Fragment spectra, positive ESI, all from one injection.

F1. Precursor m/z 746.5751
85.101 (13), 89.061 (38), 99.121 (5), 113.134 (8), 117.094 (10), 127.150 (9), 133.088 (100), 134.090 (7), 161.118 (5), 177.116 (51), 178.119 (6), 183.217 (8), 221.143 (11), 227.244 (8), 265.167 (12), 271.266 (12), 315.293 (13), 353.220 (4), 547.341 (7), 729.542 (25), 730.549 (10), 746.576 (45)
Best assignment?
Losses from the precursor: NH3 to 729.542. Low-mass fragments fit 127.150 C9H19+, 113.134 C8H17+, 89.061 C4H9O2+, 85.101 C6H13+. Candidate ion formulas, none certain: C41H80NO10+ (score 0.19, explains 82%). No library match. Elutes at 438 s.

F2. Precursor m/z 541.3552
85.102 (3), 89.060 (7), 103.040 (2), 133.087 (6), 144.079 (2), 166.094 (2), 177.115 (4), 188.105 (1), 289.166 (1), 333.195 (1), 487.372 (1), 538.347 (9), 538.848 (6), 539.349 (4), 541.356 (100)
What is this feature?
Low-mass fragments fit 89.060 C4H9O2+, 85.102 C6H13+. No confident formula. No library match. Elutes at 439 s.

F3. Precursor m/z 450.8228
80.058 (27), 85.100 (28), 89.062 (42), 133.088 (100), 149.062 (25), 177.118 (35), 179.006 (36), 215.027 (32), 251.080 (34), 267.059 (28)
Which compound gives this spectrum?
Low-mass fragments fit 89.062 C4H9O2+, 85.100 C6H13+. No confident formula. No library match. Elutes at 441 s.

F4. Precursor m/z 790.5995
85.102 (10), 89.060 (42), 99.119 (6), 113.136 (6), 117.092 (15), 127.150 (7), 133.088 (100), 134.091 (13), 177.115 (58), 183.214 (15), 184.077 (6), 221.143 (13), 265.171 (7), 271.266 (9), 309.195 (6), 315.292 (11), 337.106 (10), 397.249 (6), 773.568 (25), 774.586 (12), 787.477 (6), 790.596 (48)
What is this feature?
Ion formula C39H84NO14+; adduct and structure open. Class: Organooxygen compounds. A better scan would help confirm this. (p = 0.90). Elutes at 446 s.
Peak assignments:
- 85.102 C6H13+
- 89.060 C4H9O2+
- 99.119 C7H15+
- 117.092 C6H13O2+
- 184.077 C12H10NO+
- 271.266 C17H35O2+
- 397.249 C29H33O+
- 773.568 C39H81O14+ (loss of NH3)
- 790.596 C39H84NO14+ precursor

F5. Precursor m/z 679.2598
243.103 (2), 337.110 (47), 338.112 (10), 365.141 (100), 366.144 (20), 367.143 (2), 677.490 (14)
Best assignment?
Candidate ion formulas, none certain: C33H43O15+ (score 0.40, explains 84%); C31H44NaO15+ (score 0.08, explains 89%). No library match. Elutes at 474 s.

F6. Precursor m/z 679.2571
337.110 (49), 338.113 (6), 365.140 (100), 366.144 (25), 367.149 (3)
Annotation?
Candidate ion formulas, none certain: C33H43O15+ (score 0.28, explains 100%); C40H39O10+ (score 0.10, explains 100%). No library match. Elutes at 487 s.

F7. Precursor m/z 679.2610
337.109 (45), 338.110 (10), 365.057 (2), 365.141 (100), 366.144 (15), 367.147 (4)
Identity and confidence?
Candidate ion formulas, none certain: C33H43O15+ (score 0.42, explains 100%). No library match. Elutes at 488 s.

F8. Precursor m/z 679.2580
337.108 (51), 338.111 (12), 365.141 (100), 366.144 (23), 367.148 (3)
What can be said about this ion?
Candidate ion formulas, none certain: C33H43O15+ (score 0.24, explains 100%); C40H39O10+ (score 0.14, explains 100%). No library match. Elutes at 520 s.

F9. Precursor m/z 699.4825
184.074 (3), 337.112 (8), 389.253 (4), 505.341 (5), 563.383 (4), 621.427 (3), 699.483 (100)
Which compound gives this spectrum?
Tentative composition C38H69NO8P+. The selected precursor is its M+1 isotope peak. (p = 0.61). Elutes at 541 s.

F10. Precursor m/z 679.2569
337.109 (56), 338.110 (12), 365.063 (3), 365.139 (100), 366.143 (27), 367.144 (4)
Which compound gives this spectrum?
Candidate ion formulas, none certain: C33H43O15+ (score 0.29, explains 100%). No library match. Elutes at 551 s.

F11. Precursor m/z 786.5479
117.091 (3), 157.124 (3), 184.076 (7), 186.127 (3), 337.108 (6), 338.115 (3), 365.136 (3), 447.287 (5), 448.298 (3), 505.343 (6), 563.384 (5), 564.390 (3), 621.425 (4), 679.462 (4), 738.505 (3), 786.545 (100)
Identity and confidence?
Tentative composition C44H78NNaO7P+. This ion alone may not settle the call. (p = 0.76). Elutes at 579 s.
Peak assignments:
- 117.091 C6H13O2+
- 157.124 C9H17O2+
- 184.076 C12H10NO+
- 786.545 C44H78NNaO7P+ precursor

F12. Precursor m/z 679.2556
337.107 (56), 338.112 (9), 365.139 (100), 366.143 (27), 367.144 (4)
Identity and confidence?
Candidate ion formulas, none certain: C40H39O10+ (score 0.16, explains 100%). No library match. Elutes at 582 s.

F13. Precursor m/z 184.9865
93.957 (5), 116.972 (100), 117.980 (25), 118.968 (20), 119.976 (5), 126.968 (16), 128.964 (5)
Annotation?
Reads as inorganic or metal-containing ion. (p = 0.80). Elutes at 607 s.

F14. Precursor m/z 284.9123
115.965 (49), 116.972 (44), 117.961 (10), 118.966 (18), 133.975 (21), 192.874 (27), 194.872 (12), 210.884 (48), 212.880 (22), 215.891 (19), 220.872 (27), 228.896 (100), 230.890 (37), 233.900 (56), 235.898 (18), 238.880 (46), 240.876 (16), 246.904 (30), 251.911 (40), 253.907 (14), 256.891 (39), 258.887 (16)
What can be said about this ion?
Reads as inorganic or metal-containing ion. (p = 0.80). Elutes at 631 s.

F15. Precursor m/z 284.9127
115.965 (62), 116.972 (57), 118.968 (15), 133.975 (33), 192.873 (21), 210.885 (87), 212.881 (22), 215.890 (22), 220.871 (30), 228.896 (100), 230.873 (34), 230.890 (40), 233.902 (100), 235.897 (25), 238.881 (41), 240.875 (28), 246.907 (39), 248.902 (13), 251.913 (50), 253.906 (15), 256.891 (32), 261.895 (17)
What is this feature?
Reads as inorganic or metal-containing ion. (p = 0.80). Elutes at 636 s.

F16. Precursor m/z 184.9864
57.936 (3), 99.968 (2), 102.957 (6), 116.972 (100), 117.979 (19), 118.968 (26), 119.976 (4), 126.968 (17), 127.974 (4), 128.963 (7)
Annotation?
Reads as inorganic or metal-containing ion. (p = 0.80). Elutes at 637 s.

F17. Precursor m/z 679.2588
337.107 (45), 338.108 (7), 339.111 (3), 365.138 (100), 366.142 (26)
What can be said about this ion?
Candidate ion formulas, none certain: C33H43O15+ (score 0.33, explains 100%). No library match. Elutes at 646 s.

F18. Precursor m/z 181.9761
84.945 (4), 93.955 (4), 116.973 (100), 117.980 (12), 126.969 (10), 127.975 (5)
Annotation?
Reads as inorganic or metal-containing ion. (p = 0.80). Elutes at 658 s.

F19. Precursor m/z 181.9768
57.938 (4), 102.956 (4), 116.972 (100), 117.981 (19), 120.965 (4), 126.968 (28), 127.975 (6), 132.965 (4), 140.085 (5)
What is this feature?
Reads as inorganic or metal-containing ion. (p = 0.80). Elutes at 663 s.

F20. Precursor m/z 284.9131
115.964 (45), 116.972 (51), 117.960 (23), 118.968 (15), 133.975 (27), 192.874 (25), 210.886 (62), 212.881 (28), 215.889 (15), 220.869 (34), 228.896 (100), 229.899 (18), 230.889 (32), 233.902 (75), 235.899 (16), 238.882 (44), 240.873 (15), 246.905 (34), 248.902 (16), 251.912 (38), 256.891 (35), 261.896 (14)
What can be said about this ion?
Reads as inorganic or metal-containing ion. (p = 0.80). Elutes at 666 s.

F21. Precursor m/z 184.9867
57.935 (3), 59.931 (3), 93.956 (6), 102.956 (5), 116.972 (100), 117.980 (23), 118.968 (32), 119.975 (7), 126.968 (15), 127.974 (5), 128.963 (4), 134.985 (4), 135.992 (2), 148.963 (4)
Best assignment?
Reads as inorganic or metal-containing ion. (p = 0.80). Elutes at 669 s.

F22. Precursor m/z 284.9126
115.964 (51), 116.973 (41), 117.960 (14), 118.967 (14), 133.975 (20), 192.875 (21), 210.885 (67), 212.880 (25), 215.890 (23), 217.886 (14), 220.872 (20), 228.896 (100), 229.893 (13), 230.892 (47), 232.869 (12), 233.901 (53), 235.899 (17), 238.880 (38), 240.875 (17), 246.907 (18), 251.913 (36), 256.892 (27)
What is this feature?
Reads as inorganic or metal-containing ion. (p = 0.80). Elutes at 678 s.

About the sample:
Organism or sample type: Homo sapiens
Instrument: maXis
Preparation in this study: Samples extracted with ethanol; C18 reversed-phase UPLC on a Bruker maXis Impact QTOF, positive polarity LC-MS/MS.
Method: C18 RP-UPLC maXis Impact positive mode
Clinical group: healthy late preterm infant
Material: feces
Tags: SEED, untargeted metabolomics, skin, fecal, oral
